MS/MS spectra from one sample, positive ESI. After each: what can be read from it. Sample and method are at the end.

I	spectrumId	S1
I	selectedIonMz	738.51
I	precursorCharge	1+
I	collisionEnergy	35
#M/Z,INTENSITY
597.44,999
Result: Ion formula probably C41H73NO8P+. This scan alone may not settle the call. Confidence 0.70. It comes off at 48.8 min.

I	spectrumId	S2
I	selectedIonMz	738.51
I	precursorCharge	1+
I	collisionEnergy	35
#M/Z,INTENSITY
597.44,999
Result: Ion formula probably C41H73NO8P+. This scan alone may not settle the call. It comes off at 48.8 min.

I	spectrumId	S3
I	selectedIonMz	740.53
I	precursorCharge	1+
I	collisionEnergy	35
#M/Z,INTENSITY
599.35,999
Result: Ion formula probably C41H75NO8P+. This scan alone may not settle the call. It comes off at 48.8 min.

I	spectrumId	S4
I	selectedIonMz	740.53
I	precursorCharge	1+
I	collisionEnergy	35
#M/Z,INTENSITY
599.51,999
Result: Ion formula probably C41H75NO8P+. This scan alone may not settle the call. Confidence 0.70. It comes off at 48.8 min.

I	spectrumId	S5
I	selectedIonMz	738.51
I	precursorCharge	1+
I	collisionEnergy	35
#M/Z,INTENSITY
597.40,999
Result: Ion formula probably C41H73NO8P+. This scan alone may not settle the call. It comes off at 48.9 min.

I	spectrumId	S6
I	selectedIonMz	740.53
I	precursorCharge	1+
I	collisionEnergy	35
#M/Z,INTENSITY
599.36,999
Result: Ion formula probably C41H75NO8P+. This scan alone may not settle the call. Confidence 0.70. It comes off at 48.9 min.

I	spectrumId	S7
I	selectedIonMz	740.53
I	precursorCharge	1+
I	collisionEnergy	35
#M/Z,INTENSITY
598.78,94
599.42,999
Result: Ion formula probably C41H75NO8P+. This scan alone may not settle the call. It comes off at 48.9 min.

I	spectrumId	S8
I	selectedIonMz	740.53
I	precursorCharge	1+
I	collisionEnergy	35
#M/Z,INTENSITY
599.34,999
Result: Ion formula probably C41H75NO8P+. This scan alone may not settle the call. It comes off at 49.0 min.

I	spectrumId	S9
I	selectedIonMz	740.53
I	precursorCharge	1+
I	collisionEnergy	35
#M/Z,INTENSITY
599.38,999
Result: Ion formula probably C41H75NO8P+. This scan alone may not settle the call. It comes off at 49.0 min.

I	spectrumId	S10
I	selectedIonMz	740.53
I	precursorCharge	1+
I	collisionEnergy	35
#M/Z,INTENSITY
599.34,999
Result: Ion formula probably C41H75NO8P+. This scan alone may not settle the call. It comes off at 49.1 min.

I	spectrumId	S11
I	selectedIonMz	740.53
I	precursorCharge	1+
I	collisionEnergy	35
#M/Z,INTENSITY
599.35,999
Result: Ion formula probably C41H75NO8P+. This scan alone may not settle the call. It comes off at 49.1 min.

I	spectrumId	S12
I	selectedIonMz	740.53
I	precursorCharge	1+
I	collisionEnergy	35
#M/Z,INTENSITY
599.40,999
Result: Ion formula probably C41H75NO8P+. This scan alone may not settle the call. Confidence 0.70. It comes off at 49.1 min.

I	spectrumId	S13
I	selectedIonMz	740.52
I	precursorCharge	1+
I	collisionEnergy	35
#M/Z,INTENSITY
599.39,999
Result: Ion formula probably C41H75NO8P+. This scan alone may not settle the call. Confidence 0.70. It comes off at 49.1 min.

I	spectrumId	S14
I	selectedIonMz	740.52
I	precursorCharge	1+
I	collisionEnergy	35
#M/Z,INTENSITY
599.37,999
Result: Ion formula probably C41H75NO8P+. This scan alone may not settle the call. Confidence 0.70. It comes off at 49.3 min.

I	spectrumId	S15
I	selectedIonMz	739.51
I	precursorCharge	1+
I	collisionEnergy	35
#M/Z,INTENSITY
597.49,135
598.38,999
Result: Ion formula probably C41H73NO8P+. The selected precursor is its M+1 isotope peak. It comes off at 49.6 min.

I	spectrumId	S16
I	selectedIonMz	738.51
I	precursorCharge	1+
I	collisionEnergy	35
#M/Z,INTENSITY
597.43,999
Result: Ion formula probably C41H73NO8P+. This scan alone may not settle the call. Confidence 0.70. It comes off at 49.7 min.

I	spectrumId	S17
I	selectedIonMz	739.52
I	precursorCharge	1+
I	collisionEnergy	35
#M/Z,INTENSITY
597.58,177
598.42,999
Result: Ion formula probably C41H73NO8P+. The selected precursor is its M+1 isotope peak. Confidence 0.64. It comes off at 49.7 min.

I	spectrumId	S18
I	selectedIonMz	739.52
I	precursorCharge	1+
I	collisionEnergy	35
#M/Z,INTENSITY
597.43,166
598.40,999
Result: Ion formula probably C41H73NO8P+. The selected precursor is its M+1 isotope peak. Confidence 0.59. It comes off at 49.7 min.

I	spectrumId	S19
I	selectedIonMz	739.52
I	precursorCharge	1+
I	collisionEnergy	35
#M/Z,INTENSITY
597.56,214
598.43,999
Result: Ion formula probably C41H73NO8P+. The selected precursor is its M+1 isotope peak. It comes off at 49.7 min.

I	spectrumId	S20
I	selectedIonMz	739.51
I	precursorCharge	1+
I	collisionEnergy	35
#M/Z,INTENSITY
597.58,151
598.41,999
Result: Ion formula probably C41H73NO8P+. The selected precursor is its M+1 isotope peak. It comes off at 49.7 min.

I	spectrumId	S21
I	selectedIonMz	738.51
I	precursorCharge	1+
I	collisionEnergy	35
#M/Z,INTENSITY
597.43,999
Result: Ion formula probably C41H73NO8P+. This scan alone may not settle the call. It comes off at 49.8 min.

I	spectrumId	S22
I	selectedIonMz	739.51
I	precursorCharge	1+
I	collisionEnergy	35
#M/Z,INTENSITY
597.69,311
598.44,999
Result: Ion formula probably C41H73NO8P+. The selected precursor is its M+1 isotope peak. Confidence 0.70. It comes off at 49.8 min.

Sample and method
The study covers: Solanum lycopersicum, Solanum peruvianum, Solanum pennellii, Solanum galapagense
Acquired on: LTQ-FT (Thermo Fisher Scientific)
This injection: cultivar: LA1777; tissue: fruit; organism: Solanum habrochaites
Dataset: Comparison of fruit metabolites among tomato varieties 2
